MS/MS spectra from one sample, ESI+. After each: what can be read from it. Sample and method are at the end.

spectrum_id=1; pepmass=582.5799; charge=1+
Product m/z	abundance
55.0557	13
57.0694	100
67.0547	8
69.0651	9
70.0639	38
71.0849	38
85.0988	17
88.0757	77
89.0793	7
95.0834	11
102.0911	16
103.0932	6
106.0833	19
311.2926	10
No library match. Candidate ion formulas, none certain: C37H76NO3+ (61% of fragment height). If right, neutral C37H75NO3, [M+H]+. If C37H76NO3+: fragment formulas: 311.2926 C20H39O2+, 102.0911 C5H12NO+, 88.0757 C4H10NO+, 71.0849 C5H11+, 70.0639 C4H8N+, 57.0694 C4H9+. Retention time: 3.1 min.

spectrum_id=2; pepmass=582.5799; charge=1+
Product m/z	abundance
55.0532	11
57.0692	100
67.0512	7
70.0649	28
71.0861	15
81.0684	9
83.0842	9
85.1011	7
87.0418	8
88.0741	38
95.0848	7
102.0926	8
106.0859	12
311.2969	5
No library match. Candidate ion formulas, none certain: C37H76NO3+ (77% of fragment height). If right, neutral C37H75NO3, [M+H]+. If C37H76NO3+: main product ions: 106.0859 C4H12NO2+, 88.0741 C4H10NO+, 71.0861 C5H11+, 70.0649 C4H8N+, 57.0692 C4H9+, 55.0532 C4H7+. Retention time: 3.5 min.

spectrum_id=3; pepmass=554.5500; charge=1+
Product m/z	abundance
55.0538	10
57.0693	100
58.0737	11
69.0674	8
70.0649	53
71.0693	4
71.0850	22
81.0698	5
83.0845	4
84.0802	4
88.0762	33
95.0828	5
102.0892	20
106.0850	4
Peaks explained: 71.0850 C5H11+, 57.0693 C4H9+. Tentative composition C35H72NO3+. Retention time: 3.1 min.

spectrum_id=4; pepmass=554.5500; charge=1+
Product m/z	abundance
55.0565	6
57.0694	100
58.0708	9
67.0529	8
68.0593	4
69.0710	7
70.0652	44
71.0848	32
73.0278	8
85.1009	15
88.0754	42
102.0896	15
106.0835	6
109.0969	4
Fragments: 85.1009 C6H13+, 71.0848 C5H11+, 57.0694 C4H9+. Tentative composition C35H72NO3+. Retention time: 3.5 min.

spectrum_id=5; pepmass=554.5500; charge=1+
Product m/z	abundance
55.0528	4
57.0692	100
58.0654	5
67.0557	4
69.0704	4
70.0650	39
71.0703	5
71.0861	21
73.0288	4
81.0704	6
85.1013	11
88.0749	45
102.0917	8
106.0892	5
Fragments: 85.1013 C6H13+, 71.0861 C5H11+, 57.0692 C4H9+. Tentative composition C35H72NO3+. Retention time: 3.4 min.

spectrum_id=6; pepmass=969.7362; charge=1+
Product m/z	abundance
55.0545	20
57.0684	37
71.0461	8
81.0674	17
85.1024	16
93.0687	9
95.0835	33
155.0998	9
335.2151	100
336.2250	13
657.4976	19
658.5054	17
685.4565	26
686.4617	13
Main product ions: 685.4565 C39H66NaO8+, 335.2151 C18H32NaO4+, 85.1024 C6H13+, 57.0684 C4H9+, 55.0545 C4H7+. Tentative composition C57H102NaO10+. Retention time: 3.2 min.

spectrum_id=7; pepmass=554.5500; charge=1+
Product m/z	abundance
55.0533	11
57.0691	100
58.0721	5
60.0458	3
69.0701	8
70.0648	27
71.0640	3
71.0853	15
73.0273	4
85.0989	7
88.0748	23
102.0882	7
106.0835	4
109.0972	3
Fragments: 73.0273 C3H5O2+, 71.0853 C5H11+, 69.0701 C5H9+, 57.0691 C4H9+, 55.0533 C4H7+. Tentative composition C35H72NO3+. Retention time: 3.4 min.

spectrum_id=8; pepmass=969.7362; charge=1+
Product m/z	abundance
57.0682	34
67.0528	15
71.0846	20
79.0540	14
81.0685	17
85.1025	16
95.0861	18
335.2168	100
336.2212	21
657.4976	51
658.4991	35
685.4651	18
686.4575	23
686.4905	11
Assigned ions: 685.4651 C39H66NaO8+, 335.2168 C18H32NaO4+, 95.0861 C7H11+, 85.1025 C6H13+, 71.0846 C5H11+, 57.0682 C4H9+. Tentative composition C57H102NaO10+. Retention time: 3.2 min.

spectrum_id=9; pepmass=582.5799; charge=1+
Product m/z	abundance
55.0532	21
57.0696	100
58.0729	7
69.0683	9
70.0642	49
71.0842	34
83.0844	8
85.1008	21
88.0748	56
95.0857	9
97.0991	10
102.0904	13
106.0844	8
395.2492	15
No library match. Candidate ion formulas, none certain: C37H76NO3+ (78% of fragment height). If right, neutral C37H75NO3, [M+H]+. If C37H76NO3+: fragments: 88.0748 C4H10NO+, 57.0696 C4H9+. Retention time: 3.4 min.

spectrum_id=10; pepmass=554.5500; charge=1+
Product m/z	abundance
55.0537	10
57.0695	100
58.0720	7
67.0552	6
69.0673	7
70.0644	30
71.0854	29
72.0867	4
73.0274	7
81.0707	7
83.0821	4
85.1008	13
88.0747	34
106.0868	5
Fragment formulas: 85.1008 C6H13+, 81.0707 C6H9+, 73.0274 C3H5O2+, 71.0854 C5H11+, 57.0695 C4H9+, 55.0537 C4H7+. Tentative composition C35H72NO3+. Retention time: 3.0 min.

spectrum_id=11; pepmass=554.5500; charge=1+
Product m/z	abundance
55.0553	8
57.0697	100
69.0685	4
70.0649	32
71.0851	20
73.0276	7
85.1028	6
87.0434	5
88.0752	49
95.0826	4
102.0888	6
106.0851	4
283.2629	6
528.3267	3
Peaks explained: 283.2629 C18H35O2+, 87.0434 C4H7O2+, 73.0276 C3H5O2+, 71.0851 C5H11+, 57.0697 C4H9+, 55.0553 C4H7+. Tentative composition C35H72NO3+. Retention time: 3.0 min.

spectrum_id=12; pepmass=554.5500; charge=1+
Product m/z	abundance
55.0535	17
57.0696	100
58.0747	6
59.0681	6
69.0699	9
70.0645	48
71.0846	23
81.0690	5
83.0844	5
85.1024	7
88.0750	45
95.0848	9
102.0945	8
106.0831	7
Fragment formulas: 71.0846 C5H11+, 57.0696 C4H9+. Tentative composition C35H72NO3+. Retention time: 3.2 min.

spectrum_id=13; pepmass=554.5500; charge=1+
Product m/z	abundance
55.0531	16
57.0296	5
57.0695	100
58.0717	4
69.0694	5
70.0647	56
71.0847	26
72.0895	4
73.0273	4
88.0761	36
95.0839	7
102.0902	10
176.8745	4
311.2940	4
Assigned ions: 95.0839 C7H11+, 71.0847 C5H11+, 57.0695 C4H9+, 55.0531 C4H7+. Tentative composition C35H72NO3+. Retention time: 3.2 min.

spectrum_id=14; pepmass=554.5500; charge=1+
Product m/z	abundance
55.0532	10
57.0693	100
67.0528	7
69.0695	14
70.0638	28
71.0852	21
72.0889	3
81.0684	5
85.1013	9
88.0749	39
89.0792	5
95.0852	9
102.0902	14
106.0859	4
Assigned ions: 95.0852 C7H11+, 85.1013 C6H13+, 71.0852 C5H11+, 69.0695 C5H9+, 57.0693 C4H9+, 55.0532 C4H7+. Tentative composition C35H72NO3+. Retention time: 3.2 min.

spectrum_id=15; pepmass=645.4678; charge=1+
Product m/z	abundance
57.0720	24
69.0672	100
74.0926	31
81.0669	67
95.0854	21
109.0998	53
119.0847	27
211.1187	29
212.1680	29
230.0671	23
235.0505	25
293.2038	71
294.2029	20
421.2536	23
Fragments: 421.2536 C24H37O6+, 211.1187 C8H19O6+, 119.0847 C9H11+, 109.0998 C8H13+, 95.0854 C7H11+. Tentative composition C39H65O7+. Some main peaks are unassigned, so the spectrum may be mixed. Retention time: 3.3 min.

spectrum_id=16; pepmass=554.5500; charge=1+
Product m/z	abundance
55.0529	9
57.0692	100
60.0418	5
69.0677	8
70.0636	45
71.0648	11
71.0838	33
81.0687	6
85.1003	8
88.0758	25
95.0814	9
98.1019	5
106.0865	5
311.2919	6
Peaks explained: 311.2919 C20H39O2+, 85.1003 C6H13+, 81.0687 C6H9+, 71.0838 C5H11+, 57.0692 C4H9+, 55.0529 C4H7+. Tentative composition C35H72NO3+. Retention time: 3.4 min.

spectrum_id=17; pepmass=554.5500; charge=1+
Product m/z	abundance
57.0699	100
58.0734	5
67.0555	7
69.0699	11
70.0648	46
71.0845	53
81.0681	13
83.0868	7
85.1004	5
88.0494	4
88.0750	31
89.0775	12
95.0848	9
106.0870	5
Fragment formulas: 71.0845 C5H11+, 57.0699 C4H9+. Tentative composition C35H72NO3+. Retention time: 3.5 min.

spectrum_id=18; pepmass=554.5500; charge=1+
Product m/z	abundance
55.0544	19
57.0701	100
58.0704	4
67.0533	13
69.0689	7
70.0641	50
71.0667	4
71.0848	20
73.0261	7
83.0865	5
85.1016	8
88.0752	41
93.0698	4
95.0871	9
Main product ions: 85.1016 C6H13+, 71.0848 C5H11+, 69.0689 C5H9+, 67.0533 C5H7+, 57.0701 C4H9+, 55.0544 C4H7+. Tentative composition C35H72NO3+. Retention time: 3.1 min.

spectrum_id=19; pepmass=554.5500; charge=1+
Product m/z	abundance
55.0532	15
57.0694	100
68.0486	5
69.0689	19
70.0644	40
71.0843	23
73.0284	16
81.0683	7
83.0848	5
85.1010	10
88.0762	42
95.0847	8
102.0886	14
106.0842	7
Fragments: 73.0284 C3H5O2+, 71.0843 C5H11+, 69.0689 C5H9+, 57.0694 C4H9+. Tentative composition C35H72NO3+. Retention time: 3.2 min.

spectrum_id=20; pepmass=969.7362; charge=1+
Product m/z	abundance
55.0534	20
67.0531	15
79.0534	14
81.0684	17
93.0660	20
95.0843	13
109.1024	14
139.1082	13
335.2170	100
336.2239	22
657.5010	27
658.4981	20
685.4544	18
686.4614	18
Tentative composition C57H102NaO10+. Retention time: 3.2 min.

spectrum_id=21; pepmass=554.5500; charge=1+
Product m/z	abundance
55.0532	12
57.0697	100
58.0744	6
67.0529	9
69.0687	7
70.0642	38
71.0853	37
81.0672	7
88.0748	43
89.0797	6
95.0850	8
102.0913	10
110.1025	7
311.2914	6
Fragments: 71.0853 C5H11+, 57.0697 C4H9+. Tentative composition C35H72NO3+. Retention time: 3.3 min.

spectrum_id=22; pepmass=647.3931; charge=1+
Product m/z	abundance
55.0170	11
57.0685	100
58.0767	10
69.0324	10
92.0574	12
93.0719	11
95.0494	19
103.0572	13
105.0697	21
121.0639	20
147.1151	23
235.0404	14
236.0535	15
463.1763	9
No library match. Formula: undetermined. Low-mass fragments fit 105.0697 C8H9+, 57.0685 C4H9+, 55.0170 C3H3O+. Retention time: 3.2 min.

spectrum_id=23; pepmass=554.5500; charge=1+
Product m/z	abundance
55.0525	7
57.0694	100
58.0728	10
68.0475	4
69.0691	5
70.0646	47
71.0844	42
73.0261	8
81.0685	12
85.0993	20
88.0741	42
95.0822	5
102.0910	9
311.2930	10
Fragment formulas: 85.0993 C6H13+, 81.0685 C6H9+, 71.0844 C5H11+, 57.0694 C4H9+. Tentative composition C35H72NO3+. Retention time: 3.0 min.

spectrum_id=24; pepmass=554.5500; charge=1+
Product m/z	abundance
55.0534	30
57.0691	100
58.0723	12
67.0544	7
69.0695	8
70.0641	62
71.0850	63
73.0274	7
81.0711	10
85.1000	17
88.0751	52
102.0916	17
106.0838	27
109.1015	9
Main product ions: 71.0850 C5H11+, 57.0691 C4H9+, 55.0534 C4H7+. Tentative composition C35H72NO3+. Retention time: 3.4 min.

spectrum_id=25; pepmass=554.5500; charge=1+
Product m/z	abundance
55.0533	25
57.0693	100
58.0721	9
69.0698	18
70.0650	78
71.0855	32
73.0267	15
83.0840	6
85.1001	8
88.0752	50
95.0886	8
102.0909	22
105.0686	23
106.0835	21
Peaks explained: 105.0686 C8H9+, 73.0267 C3H5O2+, 71.0855 C5H11+, 69.0698 C5H9+, 57.0693 C4H9+, 55.0533 C4H7+. Tentative composition C35H72NO3+. Retention time: 3.1 min.

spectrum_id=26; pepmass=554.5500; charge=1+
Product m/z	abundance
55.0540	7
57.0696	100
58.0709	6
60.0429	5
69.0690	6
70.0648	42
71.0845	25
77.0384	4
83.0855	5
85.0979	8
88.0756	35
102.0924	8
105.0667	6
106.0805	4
Peaks explained: 71.0845 C5H11+, 69.0690 C5H9+, 57.0696 C4H9+, 55.0540 C4H7+. Tentative composition C35H72NO3+. Retention time: 3.0 min.

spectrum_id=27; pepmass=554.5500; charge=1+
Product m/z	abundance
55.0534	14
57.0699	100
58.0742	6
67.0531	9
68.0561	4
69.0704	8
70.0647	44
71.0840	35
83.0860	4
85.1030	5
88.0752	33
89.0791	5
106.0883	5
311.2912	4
Main product ions: 83.0860 C6H11+, 71.0840 C5H11+, 69.0704 C5H9+, 67.0531 C5H7+, 57.0699 C4H9+, 55.0534 C4H7+. Tentative composition C35H72NO3+. Retention time: 3.3 min.

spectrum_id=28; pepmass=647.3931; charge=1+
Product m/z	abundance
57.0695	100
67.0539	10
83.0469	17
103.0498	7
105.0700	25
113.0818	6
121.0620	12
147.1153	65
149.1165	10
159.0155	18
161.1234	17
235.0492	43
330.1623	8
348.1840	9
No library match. Formula: undetermined. Low-mass fragments fit 149.1165 C7H17O3+, 105.0700 C8H9+, 57.0695 C4H9+. Retention time: 3.2 min.

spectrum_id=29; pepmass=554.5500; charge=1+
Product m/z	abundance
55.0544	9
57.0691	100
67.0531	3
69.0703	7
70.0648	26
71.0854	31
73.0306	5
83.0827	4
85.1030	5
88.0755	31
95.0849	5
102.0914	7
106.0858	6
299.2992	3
Assigned ions: 71.0854 C5H11+, 57.0691 C4H9+. Tentative composition C35H72NO3+. Retention time: 3.2 min.

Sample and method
Organism: Antarctic bacteria
Instrument: Agilent QTOF
Sample: medium: IMA
Data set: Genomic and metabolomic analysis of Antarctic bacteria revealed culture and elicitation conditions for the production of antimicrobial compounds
